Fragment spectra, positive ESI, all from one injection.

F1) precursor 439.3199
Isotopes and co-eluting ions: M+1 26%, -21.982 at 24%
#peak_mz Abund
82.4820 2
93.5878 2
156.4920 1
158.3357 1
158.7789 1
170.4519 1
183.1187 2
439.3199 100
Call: Ion formula probably C29H43O3+. This scan alone may not settle the call. Observed at 320 s. CE 23.

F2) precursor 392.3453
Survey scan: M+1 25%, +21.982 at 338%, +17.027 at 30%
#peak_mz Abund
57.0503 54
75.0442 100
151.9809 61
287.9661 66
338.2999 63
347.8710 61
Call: The ion is C22H47O5+. The selected precursor is its M+1 isotope peak. Observed at 321 s. CE 23.

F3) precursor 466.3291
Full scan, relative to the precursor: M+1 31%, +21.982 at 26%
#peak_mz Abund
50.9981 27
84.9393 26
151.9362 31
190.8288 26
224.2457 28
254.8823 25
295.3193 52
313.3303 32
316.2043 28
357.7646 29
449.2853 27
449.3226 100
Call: The ion is C23H49NO6P+. This scan alone may not settle the call. Some main peaks are unassigned, so the spectrum may be mixed. Observed at 321 s. CE 23.

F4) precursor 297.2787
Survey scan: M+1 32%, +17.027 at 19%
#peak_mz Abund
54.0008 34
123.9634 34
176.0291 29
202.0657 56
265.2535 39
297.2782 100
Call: The ion is C19H37O2+. This scan alone may not settle the call. Observed at 322 s. CE 23.

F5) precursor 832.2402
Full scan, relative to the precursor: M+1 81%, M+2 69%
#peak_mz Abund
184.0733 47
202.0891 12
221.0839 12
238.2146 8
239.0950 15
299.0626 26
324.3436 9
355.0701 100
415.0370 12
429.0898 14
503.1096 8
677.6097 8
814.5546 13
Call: Reads as siloxane background ion. Observed at 322 s. CE 23.

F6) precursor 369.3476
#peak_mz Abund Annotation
57.0699 49 C4H9+
71.0555 8
81.0699 33 C6H9+
85.0760 37 C4H9N2+
86.0600 35 C4H8NO+
99.0804 16 C6H11O+
103.0864 69 C4H11N2O+
127.1116 100 C8H15O+
221.2608 8
248.9913 8
309.3266 22 C20H41N2+ (C2H4O2 lost)
310.3098 16 C20H40NO+ (C2H5NO lost)
327.0782 10
369.3442 91 C22H45N2O2+ (precursor)
Call: Ion C22H45N2O2+, likely [M+H]+ of C22H44N2O2; structure open. The spectrum may be mixed. Observed at 323 s. CE 23.
Ranked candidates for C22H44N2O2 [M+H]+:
  CCCCCCCCCCCCCCCCCC(=O)NCCNC(C)=O (in silico), p=0.19
  something else, p=0.81

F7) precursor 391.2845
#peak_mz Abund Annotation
57.0699 34 C4H9+
71.0855 66 C5H11+
75.0440 100 C3H7O2+
91.9740 37
124.0884 39
143.0037 32
149.0806 79 C6H13O4+
167.0913 34
202.0892 68
290.2412 43
292.0782 34
Call: Ion formula probably C24H39O4+. The spectrum may be mixed. Observed at 323 s. CE 23.
Ranked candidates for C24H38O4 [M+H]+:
  Diisooctyl phthalate, CC(C)CCCCCOC(=O)c1ccccc1C(=O)OCCCCCC(C)C, p=0.38
  something else, p=0.62

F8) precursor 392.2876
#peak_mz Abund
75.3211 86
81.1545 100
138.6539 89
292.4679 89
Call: Ion formula probably C24H39O4+. The selected precursor is its M+1 isotope peak. The spectrum may be mixed. Observed at 323 s. CE 23.

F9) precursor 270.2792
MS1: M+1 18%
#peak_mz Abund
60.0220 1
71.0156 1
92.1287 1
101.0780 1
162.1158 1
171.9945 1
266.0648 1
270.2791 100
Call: Ion formula probably C17H36NO+. This scan alone may not settle the call. Observed at 324 s. CE 23.

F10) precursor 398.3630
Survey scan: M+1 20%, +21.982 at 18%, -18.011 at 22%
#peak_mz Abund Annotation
98.0964 8 C6H12N+
116.1070 45 C6H14NO+
134.1174 77 C6H16NO2+
199.0588 4
219.8362 4
257.3165 4
323.2946 7 C21H39O2+ (C3H9NO lost)
342.2137 5
380.3523 65 C24H46NO2+ (H2O lost)
398.3631 100 C24H48NO3+ (precursor)
Call: Tentatively the lipid FA 18:1 amide of diisopropanolamine (C24H47NO3, [M+H]+). Observed at 324 s. CE 23.

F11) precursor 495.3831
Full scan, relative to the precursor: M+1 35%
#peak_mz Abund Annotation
219.1747 1
341.2106 1
397.2737 49 C26H37O3+ (C7H14 lost)
453.3360 100 C30H45O3+ (C3H6 lost)
495.3810 10 C33H51O3+ (precursor)
Call: Ion formula probably C33H51O3+. Observed at 325 s. CE 23.

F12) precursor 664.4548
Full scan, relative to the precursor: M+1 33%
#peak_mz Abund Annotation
184.0732 100 C5H15NO4P+
664.4542 28 C34H67NO9P+ (precursor)
Call: Ion C34H67NO9P+, likely [M+H]+ of C34H66NO9P; structure open. Class: Glycerophospholipids. This scan alone may not settle the call. Observed at 325 s. CE 23.

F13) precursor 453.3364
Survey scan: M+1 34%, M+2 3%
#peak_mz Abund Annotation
219.1743 2
341.2114 5 C22H29O3+
397.2736 95 C26H37O3+ (C4H8 lost)
398.2761 2
453.3354 100 C30H45O3+ (precursor)
Call: Tentatively 1,2-bis(3,5-ditert-butyl-4-hydroxyphenyl)ethanone, CC(C)(C)c1cc(CC(=O)c2cc(C(C)(C)C)c(O)c(C(C)(C)C)c2)cc(C(C)(C)C)c1O or a related isomer (C30H44O3, [M+H]+). Observed at 325 s. CE 23.
Ranked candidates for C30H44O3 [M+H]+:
  1,2-bis(3,5-ditert-butyl-4-hydroxyphenyl)ethanone, CC(C)(C)c1cc(CC(=O)c2cc(C(C)(C)C)c(O)c(C(C)(C)C)c2)cc(C(C)(C)C)c1O, p=0.34
  something else, p=0.66

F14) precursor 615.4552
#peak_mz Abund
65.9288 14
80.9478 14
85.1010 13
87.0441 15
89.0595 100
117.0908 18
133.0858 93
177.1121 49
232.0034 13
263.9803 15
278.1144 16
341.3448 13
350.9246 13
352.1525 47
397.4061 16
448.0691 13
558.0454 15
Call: Unassigned. The spectrum may be mixed. Observed at 326 s. CE 23.

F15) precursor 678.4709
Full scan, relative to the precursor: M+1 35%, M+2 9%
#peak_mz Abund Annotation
184.0733 100 C5H15NO4P+
226.1202 1
678.4702 35 C35H69NO9P+ (precursor)
Call: Ion formula probably C35H69NO9P+. This scan alone may not settle the call. Observed at 328 s. CE 23.

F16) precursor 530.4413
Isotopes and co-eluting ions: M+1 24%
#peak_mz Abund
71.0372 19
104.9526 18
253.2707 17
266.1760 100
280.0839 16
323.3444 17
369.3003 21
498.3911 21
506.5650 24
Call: Ion formula probably C30H60NO6+. This scan alone may not settle the call. Observed at 329 s. CE 23.

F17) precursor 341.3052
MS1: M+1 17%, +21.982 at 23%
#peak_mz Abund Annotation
57.0699 5 C4H9+
71.0856 5 C5H11+
95.0856 3 C7H11+
99.0803 4 C6H11O+
109.1011 3 C8H13+
118.8455 2
123.1170 3 C9H15+
131.9882 2
146.1090 3 C11H14+•
173.0962 11
209.1176 4
223.7623 2
285.2790 4 C18H37O2+ (C3H4O lost)
341.3055 100 C21H41O3+ (precursor)
Call: The ion is C21H41O3+. Observed at 329 s. CE 23.

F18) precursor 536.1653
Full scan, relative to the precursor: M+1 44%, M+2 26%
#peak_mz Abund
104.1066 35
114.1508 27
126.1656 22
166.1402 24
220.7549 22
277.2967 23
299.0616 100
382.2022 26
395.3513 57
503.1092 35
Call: Reads as siloxane background ion. This scan alone may not settle the call. Observed at 330 s. CE 23.

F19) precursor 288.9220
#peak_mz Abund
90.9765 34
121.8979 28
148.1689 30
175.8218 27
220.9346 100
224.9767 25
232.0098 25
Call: Reads as inorganic or metal-containing ion. Observed at 330 s. CE 23.

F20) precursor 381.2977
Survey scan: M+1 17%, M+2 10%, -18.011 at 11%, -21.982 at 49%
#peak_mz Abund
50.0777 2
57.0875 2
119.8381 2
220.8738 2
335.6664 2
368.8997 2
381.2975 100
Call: Ion formula probably C21H42NaO4+. This ion alone may not settle the call. Observed at 331 s. CE 23.

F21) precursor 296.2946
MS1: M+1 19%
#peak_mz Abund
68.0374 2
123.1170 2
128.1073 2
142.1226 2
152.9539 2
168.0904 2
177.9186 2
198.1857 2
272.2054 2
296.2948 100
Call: Ion formula probably C19H38NO+. Observed at 331 s. CE 23.

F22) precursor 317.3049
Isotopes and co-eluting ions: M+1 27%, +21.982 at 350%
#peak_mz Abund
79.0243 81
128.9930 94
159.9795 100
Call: Ion formula probably C19H41O3+. Observed at 331 s. CE 23.

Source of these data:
Organism or sample type: Homo sapiens
Instrument: Thermo Orbitrap Exploris 240
Study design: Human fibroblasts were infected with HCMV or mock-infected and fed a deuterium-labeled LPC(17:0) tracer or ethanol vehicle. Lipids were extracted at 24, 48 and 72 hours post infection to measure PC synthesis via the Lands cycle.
Material: cultured fibroblast cells
Time: 24 hours post infection
Strain: HFF-hTERT fibroblasts
Treatment: mock infection
Dataset: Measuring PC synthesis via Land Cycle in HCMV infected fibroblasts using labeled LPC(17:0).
